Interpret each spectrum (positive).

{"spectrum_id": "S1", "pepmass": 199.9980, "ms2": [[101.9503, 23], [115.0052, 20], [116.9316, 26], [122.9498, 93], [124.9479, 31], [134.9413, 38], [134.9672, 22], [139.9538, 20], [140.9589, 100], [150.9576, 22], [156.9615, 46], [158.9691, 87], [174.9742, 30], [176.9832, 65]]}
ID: Likely inorganic or metal-containing ion. Elutes at 75 s.

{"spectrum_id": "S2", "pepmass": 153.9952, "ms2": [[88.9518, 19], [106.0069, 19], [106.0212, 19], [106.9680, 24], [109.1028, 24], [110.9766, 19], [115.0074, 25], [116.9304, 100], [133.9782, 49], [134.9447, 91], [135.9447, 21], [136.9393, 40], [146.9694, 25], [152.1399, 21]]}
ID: Likely inorganic or metal-containing ion. Elutes at 75 s.

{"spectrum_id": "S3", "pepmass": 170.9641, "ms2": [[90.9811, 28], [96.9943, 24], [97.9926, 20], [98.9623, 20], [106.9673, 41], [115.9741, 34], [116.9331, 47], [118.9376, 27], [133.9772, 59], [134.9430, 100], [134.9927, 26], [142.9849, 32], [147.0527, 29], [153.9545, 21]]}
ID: Likely inorganic or metal-containing ion. Elutes at 75 s.

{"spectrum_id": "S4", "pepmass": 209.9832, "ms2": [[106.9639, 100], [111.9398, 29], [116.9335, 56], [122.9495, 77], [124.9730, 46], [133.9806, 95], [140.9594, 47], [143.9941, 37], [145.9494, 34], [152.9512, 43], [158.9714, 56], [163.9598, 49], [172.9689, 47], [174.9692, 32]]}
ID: Likely inorganic or metal-containing ion. Elutes at 75 s.

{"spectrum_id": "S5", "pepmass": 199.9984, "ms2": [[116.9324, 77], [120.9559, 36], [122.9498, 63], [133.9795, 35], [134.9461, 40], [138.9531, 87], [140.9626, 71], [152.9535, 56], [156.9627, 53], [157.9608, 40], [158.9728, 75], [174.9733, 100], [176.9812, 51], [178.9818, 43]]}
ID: Likely inorganic or metal-containing ion. Elutes at 76 s.

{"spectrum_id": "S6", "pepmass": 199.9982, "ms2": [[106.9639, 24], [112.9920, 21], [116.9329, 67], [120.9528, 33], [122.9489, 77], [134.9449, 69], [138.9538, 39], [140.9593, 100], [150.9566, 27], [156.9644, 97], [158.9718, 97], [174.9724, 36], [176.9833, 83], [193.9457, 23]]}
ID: Likely inorganic or metal-containing ion. Elutes at 77 s.

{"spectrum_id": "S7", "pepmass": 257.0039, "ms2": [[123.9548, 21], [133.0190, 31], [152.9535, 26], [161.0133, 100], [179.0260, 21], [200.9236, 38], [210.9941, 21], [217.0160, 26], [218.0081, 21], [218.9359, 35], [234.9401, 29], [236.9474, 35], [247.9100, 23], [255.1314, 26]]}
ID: Likely inorganic or metal-containing ion. Elutes at 78 s.

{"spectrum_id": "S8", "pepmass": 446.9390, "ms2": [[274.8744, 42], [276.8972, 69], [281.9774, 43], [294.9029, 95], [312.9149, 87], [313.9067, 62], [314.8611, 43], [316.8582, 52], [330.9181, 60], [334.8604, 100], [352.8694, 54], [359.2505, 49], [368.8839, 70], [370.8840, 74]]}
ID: Likely inorganic or metal-containing ion. Elutes at 79 s.

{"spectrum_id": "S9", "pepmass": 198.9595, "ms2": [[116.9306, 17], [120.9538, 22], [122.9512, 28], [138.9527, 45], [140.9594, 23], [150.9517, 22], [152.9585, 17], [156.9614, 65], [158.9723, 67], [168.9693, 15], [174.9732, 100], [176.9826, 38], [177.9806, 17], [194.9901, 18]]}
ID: Likely inorganic or metal-containing ion. Elutes at 79 s.

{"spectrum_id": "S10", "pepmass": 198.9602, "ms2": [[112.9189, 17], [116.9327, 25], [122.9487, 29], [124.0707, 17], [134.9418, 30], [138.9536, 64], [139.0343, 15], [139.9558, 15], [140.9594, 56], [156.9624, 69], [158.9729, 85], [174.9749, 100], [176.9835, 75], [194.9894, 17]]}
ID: Likely inorganic or metal-containing ion. Elutes at 82 s.

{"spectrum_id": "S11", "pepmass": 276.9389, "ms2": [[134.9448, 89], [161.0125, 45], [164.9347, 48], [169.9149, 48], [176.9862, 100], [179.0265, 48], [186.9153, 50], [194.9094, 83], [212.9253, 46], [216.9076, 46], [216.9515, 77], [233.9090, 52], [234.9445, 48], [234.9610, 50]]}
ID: Likely inorganic or metal-containing ion. Elutes at 82 s.

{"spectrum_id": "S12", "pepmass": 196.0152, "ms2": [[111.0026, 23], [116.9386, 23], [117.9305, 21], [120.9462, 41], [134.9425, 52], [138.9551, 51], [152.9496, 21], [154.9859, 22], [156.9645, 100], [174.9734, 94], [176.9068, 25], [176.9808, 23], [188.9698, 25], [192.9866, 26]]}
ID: Likely inorganic or metal-containing ion. Elutes at 85 s.

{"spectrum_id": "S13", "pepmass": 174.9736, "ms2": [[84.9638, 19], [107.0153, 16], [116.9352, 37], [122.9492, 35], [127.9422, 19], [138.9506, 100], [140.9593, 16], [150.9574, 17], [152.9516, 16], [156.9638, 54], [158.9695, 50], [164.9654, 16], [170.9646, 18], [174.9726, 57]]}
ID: Likely inorganic or metal-containing ion. Elutes at 86 s.

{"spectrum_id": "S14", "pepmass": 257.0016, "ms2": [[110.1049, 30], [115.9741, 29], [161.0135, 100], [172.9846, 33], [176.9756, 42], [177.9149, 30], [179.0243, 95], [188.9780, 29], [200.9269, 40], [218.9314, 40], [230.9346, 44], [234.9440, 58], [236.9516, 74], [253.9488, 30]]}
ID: Likely inorganic or metal-containing ion. Elutes at 86 s.

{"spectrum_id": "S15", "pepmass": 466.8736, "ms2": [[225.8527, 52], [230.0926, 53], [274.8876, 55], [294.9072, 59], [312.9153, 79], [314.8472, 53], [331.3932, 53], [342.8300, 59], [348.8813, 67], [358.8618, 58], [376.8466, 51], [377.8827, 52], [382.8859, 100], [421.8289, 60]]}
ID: Likely inorganic or metal-containing ion. Elutes at 86 s.

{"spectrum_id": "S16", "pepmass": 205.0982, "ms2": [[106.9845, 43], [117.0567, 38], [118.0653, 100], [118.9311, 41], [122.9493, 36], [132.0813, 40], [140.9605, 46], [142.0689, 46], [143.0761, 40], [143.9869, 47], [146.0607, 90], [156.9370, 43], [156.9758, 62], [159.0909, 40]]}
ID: Likely formula C11H12N2O2 ([M+H]+, ion C11H13N2O2+). Much of the strong signal is not assigned to this ion. Elutes at 87 s.

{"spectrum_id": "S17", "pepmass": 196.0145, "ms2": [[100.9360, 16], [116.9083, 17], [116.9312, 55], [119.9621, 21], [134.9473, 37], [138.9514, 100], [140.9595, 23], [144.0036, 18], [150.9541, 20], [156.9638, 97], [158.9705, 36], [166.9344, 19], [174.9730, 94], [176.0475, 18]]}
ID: Likely inorganic or metal-containing ion. Elutes at 88 s.

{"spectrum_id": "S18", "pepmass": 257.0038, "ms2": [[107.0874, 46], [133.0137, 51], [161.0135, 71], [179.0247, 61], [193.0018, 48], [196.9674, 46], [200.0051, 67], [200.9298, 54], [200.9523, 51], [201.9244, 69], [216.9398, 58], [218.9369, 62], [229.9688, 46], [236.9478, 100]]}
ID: Likely inorganic or metal-containing ion. Elutes at 89 s.

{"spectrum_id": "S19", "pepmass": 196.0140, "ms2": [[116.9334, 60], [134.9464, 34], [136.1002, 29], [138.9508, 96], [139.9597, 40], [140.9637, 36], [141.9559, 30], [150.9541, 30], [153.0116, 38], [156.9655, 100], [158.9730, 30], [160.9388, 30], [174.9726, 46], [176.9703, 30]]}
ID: Likely inorganic or metal-containing ion. Elutes at 89 s.

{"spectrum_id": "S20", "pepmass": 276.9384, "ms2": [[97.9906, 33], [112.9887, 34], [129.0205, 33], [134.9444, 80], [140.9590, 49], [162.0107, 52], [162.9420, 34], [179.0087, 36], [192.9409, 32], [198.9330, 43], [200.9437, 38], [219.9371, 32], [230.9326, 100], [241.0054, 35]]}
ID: Likely inorganic or metal-containing ion. Elutes at 90 s.

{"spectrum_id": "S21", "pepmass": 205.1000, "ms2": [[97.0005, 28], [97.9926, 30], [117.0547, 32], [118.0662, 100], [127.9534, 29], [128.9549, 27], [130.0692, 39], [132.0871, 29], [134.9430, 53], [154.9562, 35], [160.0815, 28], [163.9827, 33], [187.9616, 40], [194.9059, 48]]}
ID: Composition C11H13N2O2+; not identified further. A better scan would help confirm this. Much of the strong signal is not assigned to this ion. Elutes at 90 s.

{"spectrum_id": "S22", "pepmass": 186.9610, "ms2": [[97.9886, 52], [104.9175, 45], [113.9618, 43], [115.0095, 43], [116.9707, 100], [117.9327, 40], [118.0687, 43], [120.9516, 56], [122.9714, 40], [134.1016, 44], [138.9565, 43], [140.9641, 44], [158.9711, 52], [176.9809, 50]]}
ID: Likely inorganic or metal-containing ion. Elutes at 90 s.

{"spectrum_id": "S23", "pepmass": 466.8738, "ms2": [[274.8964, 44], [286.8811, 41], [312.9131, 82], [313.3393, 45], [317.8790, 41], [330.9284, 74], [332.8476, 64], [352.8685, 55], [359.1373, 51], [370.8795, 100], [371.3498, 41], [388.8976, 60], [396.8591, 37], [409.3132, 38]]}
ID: Likely inorganic or metal-containing ion. Elutes at 91 s.

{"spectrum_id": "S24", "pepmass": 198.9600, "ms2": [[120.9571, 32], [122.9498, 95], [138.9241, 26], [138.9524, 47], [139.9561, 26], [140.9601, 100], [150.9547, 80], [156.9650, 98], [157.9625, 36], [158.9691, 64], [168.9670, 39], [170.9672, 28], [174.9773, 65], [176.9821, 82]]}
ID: Likely inorganic or metal-containing ion. Elutes at 92 s.

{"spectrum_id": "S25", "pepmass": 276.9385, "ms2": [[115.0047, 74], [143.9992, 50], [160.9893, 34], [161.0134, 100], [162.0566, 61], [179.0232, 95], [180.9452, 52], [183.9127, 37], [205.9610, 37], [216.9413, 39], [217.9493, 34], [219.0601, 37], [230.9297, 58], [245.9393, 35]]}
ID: Likely inorganic or metal-containing ion. Elutes at 93 s.

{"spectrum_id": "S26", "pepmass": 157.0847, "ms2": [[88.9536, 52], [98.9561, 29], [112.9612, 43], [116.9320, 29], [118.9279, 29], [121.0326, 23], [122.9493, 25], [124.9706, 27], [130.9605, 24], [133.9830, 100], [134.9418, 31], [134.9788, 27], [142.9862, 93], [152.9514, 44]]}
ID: Best ion formula, uncertain: C6H14NaO3+. This spectrum alone may not be enough to confirm it. Much of the strong signal is not assigned to this ion. Elutes at 95 s.

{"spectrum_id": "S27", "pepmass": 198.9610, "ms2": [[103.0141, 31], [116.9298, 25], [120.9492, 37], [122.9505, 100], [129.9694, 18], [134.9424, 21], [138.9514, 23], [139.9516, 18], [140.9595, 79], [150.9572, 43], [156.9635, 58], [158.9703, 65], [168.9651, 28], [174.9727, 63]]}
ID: Likely inorganic or metal-containing ion. Elutes at 98 s.

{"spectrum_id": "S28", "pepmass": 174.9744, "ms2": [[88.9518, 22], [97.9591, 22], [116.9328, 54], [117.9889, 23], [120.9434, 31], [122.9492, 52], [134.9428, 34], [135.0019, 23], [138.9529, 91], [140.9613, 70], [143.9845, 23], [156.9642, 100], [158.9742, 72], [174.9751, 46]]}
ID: Best ion formula, uncertain: C2H7O5S2+. Much of the strong signal is not assigned to this ion. Elutes at 99 s.

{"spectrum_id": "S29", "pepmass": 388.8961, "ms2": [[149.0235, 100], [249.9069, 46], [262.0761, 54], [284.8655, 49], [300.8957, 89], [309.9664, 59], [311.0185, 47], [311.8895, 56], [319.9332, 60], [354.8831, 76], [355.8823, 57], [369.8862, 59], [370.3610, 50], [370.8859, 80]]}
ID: Likely inorganic or metal-containing ion. Elutes at 99 s.

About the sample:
Sample origin: Homo sapiens
MS platform: maXis
Preparation in this study: Mucus samples analysed by UPLC-MS/MS on a maXis QTOF instrument.
Material: sinus mucus
Dataset: CF sinusitis samples
